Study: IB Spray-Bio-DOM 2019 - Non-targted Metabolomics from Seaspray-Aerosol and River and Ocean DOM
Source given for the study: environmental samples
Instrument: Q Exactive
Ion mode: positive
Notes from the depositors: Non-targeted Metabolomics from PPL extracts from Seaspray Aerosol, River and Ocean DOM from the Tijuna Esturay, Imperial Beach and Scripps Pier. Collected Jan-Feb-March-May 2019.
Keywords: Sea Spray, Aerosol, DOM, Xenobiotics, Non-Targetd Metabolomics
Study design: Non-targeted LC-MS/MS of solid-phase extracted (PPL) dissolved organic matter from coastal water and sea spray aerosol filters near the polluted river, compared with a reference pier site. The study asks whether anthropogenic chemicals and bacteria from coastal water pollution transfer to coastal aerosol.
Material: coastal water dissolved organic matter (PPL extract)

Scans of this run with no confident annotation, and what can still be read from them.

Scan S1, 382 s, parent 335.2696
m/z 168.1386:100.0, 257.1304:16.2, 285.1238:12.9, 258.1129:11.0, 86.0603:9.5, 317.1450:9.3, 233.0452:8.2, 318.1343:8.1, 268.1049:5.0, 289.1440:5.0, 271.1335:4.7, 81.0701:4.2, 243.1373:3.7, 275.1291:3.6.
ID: Ion formula probably C20H35N2O2+.

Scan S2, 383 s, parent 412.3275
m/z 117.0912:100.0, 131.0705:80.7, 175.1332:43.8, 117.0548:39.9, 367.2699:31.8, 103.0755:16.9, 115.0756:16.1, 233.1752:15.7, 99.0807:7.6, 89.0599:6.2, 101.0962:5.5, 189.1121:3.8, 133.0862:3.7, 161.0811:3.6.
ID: Precursor loses C2H7N to 367.2699. Ion C20H46NO7+, likely [M+NH4]+ of C20H42O7; structure open. A better scan would help confirm this.

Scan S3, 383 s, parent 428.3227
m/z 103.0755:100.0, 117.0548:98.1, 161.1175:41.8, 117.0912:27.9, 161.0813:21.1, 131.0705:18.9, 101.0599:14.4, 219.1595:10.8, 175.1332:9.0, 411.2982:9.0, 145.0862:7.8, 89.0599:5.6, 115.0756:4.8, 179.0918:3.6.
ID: Ion C20H46NO8+, likely [M+NH4]+ of C20H42O8; structure open.

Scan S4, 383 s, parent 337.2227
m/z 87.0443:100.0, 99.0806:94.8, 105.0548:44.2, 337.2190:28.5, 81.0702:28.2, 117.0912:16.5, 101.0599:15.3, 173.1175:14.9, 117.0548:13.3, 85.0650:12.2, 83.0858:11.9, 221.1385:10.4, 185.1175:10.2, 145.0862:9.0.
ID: Ion C16H33O7+, likely [M+H]+ of C16H32O7; structure open.

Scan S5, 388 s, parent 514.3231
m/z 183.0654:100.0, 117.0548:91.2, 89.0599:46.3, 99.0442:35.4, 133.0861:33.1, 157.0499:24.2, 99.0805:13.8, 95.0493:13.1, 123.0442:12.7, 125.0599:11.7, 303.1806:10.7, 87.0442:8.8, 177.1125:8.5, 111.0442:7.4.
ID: Ion formula probably C23H48NO11+.

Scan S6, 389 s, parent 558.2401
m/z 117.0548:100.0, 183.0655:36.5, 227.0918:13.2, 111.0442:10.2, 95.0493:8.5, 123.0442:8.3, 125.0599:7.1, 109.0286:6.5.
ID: Small ions: 125.0599 C7H9O2+, 123.0442 C7H7O2+, 117.0548 C5H9O3+, 111.0442 C6H7O2+, 109.0286 C6H5O2+, 95.0493 C6H7O+.

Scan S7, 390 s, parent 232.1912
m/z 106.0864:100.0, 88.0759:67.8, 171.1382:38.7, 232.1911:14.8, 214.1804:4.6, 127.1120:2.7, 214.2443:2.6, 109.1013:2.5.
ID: [M+H]+ of C12H25NO3, probably N,N-bis(2-hydroxyethyl)octanamide, CCCCCCCC(=O)N(CCO)CCO. Class: Fatty Acyls.
Candidates for C12H25NO3 [M+H]+, with the chance of each: N,N-bis(2-hydroxyethyl)octanamide, CCCCCCCC(=O)N(CCO)CCO (78%); something else (22%)

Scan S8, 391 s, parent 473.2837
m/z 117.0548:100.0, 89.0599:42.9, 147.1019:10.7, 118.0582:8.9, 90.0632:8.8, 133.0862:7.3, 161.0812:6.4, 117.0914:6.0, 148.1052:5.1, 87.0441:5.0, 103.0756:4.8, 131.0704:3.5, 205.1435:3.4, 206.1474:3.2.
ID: Small ions: 161.0812 C7H13O4+, 147.1019 C7H15O3+, 117.0914 C6H13O2+, 117.0548 C5H9O3+, 89.0599 C4H9O2+, 87.0441 C4H7O2+.

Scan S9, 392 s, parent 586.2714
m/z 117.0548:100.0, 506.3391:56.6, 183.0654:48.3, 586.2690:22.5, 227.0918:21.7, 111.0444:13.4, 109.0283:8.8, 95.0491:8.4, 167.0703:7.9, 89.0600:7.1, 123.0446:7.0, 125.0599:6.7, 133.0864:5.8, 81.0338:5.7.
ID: Ion C24H44NO15+, likely [M+NH4]+ of C24H40O15; structure open.

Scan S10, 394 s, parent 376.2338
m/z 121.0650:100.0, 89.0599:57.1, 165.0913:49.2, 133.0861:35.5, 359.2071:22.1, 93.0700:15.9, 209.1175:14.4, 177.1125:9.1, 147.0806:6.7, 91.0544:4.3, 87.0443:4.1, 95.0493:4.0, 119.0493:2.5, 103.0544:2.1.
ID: Precursor loses NH3 to 359.2071. [M+NH4]+ of C18H30O7, probably OCCOCCOCCOCCOCCOCCOc1ccccc1. Class: Phenol ethers.
Candidates for C18H30O7 [M+NH4]+, with the chance of each: OCCOCCOCCOCCOCCOCCOc1ccccc1 (78%); something else (22%)

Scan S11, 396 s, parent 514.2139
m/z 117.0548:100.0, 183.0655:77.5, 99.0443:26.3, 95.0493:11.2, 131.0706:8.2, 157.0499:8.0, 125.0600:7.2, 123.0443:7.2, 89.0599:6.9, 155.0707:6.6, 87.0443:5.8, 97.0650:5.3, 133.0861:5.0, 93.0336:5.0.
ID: Ion C20H36NO14+, likely [M+NH4]+ of C20H32O14; structure open.

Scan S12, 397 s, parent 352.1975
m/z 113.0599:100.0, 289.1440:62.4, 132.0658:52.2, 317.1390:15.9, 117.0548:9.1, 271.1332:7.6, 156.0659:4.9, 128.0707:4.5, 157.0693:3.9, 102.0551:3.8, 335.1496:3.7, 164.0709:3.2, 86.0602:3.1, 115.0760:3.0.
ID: Small ions: 132.0658 C5H10NO3+, 117.0548 C5H9O3+, 113.0599 C6H9O2+.

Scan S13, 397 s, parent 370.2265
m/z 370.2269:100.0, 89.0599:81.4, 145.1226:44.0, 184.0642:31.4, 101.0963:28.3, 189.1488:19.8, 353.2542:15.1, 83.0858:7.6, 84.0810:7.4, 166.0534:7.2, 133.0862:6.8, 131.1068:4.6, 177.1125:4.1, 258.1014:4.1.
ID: The ion is C16H36NO6S+.
Candidates, with the chance of each: CCCCCCCCOCC(O)C[N+](C)(C)CC(O)CS(=O)(=O)O as [M]+ (23%); CCCCC(CC)COCC(O)C[N+](C)(C)CC(O)CS(=O)(=O)[O-] as [M+H]+ (13%); something else (64%)

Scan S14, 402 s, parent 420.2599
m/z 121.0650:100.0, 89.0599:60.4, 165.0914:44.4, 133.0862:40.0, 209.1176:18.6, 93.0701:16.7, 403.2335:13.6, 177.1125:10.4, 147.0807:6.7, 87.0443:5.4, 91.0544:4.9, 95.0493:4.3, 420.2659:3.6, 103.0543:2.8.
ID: Precursor loses NH3 to 403.2335. [M+NH4]+ of C20H34O8, probably OCCOCCOCCOCCOCCOCCOCCOc1ccccc1. Class: Phenol ethers.
Candidates for C20H34O8 [M+NH4]+, with the chance of each: OCCOCCOCCOCCOCCOCCOCCOc1ccccc1 (78%); something else (22%)

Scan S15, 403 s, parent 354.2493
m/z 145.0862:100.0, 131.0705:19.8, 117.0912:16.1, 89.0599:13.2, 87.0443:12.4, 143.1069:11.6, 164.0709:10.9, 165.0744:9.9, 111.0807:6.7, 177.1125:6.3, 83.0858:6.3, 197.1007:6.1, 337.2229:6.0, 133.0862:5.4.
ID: Fragment formulas: 145.0862 C7H13O3+, 131.0705 C6H11O3+, 117.0912 C6H13O2+. Ion C16H36NO7+, likely [M+NH4]+ of C16H32O7; structure open.

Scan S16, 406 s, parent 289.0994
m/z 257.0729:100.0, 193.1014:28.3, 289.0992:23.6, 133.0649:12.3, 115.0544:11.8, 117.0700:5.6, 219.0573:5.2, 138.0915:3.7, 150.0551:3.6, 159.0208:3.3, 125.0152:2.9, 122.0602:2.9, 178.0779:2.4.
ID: Precursor loses CH4O to 257.0729. Small ions: 117.0700 C9H9+, 115.0544 C9H7+.

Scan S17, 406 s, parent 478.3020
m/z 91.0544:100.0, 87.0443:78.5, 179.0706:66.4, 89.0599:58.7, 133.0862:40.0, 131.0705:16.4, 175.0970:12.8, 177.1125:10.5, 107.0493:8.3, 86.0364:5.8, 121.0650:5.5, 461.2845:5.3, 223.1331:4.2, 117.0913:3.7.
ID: Peaks explained: 91.0544 C7H7+, 87.0443 C4H7O2+. Tentatively OCCOCCOCCOCCOCCOCCOCCOCCOCc1ccccc1 (C23H40O9, [M+NH4]+). Class: Benzene and substituted derivatives.
Candidates for C23H40O9 [M+NH4]+, with the chance of each: OCCOCCOCCOCCOCCOCCOCCOCCOCc1ccccc1 (61%); OCCOCCOCCOCCOCCOCCOCCOCC(O)Cc1ccccc1 (3%); something else (36%)

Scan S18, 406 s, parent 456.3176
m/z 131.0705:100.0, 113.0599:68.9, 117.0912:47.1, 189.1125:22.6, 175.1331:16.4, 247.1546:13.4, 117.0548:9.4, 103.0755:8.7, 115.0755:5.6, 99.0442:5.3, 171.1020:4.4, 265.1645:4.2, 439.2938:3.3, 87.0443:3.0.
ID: Ion C21H46NO9+, likely [M+NH4]+ of C21H42O9; structure open. A better scan would help confirm this.

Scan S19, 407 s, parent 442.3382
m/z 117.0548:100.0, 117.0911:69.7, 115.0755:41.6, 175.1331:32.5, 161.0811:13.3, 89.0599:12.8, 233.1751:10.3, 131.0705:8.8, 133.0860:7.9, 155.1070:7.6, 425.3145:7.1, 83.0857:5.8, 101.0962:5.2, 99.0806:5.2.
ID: Peaks explained: 117.0911 C6H13O2+, 117.0548 C5H9O3+. Tentatively PPG (7), CC(O)COC(C)COC(C)COC(C)COC(C)COC(C)COC(C)CO or a related isomer (C21H44O8, [M+NH4]+). Class: Organooxygen compounds.
Candidates for C21H44O8 [M+NH4]+, with the chance of each: PPG (7), CC(O)COC(C)COC(C)COC(C)COC(C)COC(C)COC(C)CO (25%); OCCCOCCCOCCCOCCCOCCCOCCCOCCCO (16%); something else (59%)

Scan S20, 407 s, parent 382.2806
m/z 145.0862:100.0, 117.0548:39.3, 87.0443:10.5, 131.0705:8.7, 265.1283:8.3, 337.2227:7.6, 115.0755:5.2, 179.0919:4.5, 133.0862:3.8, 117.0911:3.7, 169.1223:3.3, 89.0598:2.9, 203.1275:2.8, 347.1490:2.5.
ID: Ion C18H40NO7+, likely [M+NH4]+ of C18H36O7; structure open.

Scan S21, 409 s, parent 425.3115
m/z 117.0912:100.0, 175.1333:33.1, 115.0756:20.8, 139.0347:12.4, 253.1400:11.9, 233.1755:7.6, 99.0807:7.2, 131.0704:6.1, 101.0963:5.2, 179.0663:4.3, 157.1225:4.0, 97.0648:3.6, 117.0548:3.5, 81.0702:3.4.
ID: Tentatively PPG (7), CC(O)COC(C)COC(C)COC(C)COC(C)COC(C)COC(C)CO (C21H44O8, [M+H]+). Class: Organooxygen compounds.
Candidates for C21H44O8 [M+H]+, with the chance of each: PPG (7), CC(O)COC(C)COC(C)COC(C)COC(C)COC(C)COC(C)CO (55%); CC(O)COCC(C)OCC(C)OCC(C)OCC(C)OCC(C)OCC(C)O (7%); OCCCOCCCOCCCOCCCOCCCOCCCOCCCO (6%); something else (32%)

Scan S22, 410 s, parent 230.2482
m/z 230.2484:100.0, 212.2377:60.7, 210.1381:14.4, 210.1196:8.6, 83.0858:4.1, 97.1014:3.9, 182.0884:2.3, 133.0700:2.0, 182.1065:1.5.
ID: Precursor loses H2O to 212.2377. Ion C14H32NO+, likely [M+H]+ of C14H31NO; structure open. A better scan would help confirm this.

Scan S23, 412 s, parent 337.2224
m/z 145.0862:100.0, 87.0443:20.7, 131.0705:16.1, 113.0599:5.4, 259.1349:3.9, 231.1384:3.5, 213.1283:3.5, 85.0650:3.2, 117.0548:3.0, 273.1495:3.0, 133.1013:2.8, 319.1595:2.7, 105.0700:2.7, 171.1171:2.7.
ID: Ion formula probably C16H33O7+. This ion alone may not settle the call.

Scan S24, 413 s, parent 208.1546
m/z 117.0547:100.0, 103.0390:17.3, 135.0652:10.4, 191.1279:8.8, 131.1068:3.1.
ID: Ion C9H22NO4+, likely [M+NH4]+ of C9H18O4; structure open. Some main peaks are unassigned, so the spectrum may be mixed.

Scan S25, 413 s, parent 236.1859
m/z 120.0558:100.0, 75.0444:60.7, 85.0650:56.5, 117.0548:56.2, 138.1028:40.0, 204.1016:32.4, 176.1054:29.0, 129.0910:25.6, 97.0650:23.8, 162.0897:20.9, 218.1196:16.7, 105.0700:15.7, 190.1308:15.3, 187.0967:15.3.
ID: Ion formula probably C11H26NO4+. A better scan would help confirm this.

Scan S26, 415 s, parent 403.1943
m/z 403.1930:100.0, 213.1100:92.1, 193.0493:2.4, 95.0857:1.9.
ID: Ion C17H32NaO9+, likely [M+Na]+ of C17H32O9; structure open. Class: Carboxylic acids and derivatives. This ion alone may not settle the call.

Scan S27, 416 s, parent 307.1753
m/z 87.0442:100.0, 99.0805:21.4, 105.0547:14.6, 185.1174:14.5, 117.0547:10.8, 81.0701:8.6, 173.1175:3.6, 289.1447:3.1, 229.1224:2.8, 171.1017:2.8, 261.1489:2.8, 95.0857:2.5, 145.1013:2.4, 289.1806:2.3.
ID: Main product ions: 185.1174 C10H17O3+, 105.0547 C4H9O3+, 99.0805 C6H11O+, 87.0442 C4H7O2+. Ion C14H27O7+, likely [M+H]+ of C14H26O7; structure open.

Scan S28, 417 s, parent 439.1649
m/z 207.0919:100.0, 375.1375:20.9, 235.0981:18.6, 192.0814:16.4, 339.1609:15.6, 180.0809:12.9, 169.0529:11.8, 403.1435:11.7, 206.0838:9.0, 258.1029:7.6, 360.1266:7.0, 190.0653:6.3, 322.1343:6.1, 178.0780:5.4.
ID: Precursor loses 2 H2O to 403.1435. Main product ions: 235.0981 C14H11N4+, 207.0919 C14H11N2+, 192.0814 C14H10N+. Tentatively CC(O)CCc1nc(Cl)c(CO)n1Cc1ccc(-c2ccccc2-c2nn[nH]n2)cc1 or a related isomer (C22H23ClN6O2, [M+H]+).
Candidates for C22H23ClN6O2 [M+H]+, with the chance of each: CC(O)CCc1nc(Cl)c(CO)n1Cc1ccc(-c2ccccc2-c2nn[nH]n2)cc1 (23%); CCCC(O)c1nc(Cl)c(CO)n1Cc1ccc(-c2ccccc2-c2nn[nH]n2)cc1 (6%); something else (71%)

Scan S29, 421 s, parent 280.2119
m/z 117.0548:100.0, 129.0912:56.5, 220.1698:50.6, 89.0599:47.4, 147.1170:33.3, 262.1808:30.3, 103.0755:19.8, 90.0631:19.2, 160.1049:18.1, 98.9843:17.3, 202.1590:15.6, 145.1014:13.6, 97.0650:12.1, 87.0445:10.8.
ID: Ion C13H30NO5+, likely [M+NH4]+ of C13H26O5; structure open. Class: Carboxylic acids and derivatives.
Candidates for C13H26O5 [M+NH4]+, with the chance of each: methyl 2-[2-(2-hexoxyethoxy)ethoxy]acetate, CCCCCCOCCOCCOCC(=O)OC (10%); something else (90%)
